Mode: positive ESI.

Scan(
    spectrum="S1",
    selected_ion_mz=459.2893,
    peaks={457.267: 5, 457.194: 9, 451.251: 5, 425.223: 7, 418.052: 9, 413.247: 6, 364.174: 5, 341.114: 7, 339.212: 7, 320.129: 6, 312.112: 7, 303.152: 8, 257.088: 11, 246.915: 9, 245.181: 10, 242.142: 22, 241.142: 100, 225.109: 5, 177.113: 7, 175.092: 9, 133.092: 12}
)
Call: Tentatively the lipid MG 8:0 (C11H22O4, [2M+Na]+). Another ion of the same compound would help confirm this. Estimated probability 0.52. Retention 260 s.
Assigned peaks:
- 177.113: C8H17O4+
- 225.109: C10H18NaO4+
- 339.212: C17H32NaO5+

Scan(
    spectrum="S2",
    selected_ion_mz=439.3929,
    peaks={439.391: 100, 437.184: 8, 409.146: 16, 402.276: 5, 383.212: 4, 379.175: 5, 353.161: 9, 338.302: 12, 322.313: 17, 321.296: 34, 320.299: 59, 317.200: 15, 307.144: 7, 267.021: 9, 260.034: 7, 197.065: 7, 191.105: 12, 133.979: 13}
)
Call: Tentative composition C26H51N2O3+. A better scan would help confirm this. Retention 327 s.

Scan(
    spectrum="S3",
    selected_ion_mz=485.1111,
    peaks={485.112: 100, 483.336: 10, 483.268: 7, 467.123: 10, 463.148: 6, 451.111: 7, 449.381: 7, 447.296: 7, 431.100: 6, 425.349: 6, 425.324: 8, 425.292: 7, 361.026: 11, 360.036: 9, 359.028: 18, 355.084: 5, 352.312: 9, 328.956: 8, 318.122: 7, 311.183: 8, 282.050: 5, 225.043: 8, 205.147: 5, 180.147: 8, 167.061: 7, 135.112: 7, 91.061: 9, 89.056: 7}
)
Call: Tentative composition C20H24N4NaO5P2+. Retention 450 s.

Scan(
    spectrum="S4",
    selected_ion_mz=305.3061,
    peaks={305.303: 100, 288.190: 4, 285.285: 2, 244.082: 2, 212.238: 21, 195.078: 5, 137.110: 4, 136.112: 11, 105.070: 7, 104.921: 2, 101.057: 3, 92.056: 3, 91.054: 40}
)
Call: By mass alone: 105.070 C8H9+, 91.054 C7H7+. Often a marker: 91.054 (benzyl or tropylium); isomers are possible. Retention 329 s.

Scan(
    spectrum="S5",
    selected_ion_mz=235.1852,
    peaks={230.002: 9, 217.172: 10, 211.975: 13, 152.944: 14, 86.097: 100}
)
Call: By mass alone: 86.097 C5H12N+. Often a marker: 86.097 (leucine or isoleucine immonium); isomers are possible. Formula candidates: C11H27N2OS+, score 0.17. Retention 210 s.

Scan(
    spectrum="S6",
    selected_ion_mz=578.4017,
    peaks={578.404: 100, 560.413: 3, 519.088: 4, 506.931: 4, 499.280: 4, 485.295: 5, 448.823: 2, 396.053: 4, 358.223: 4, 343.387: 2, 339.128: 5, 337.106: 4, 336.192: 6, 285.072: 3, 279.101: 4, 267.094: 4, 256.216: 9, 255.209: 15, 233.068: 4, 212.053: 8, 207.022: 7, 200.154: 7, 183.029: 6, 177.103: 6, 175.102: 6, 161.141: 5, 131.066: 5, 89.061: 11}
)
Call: By mass alone: 161.141 C6H17N4O+, 89.061 C4H9O2+. Often a marker: 89.061 (polyethylene glycol unit); isomers are possible. Retention 223 s.

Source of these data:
Species: Homo sapiens
Instrument: maXis
Preparation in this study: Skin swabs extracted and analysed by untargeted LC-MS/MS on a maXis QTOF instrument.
Clinical group: healthy
Material: skin swab
Study: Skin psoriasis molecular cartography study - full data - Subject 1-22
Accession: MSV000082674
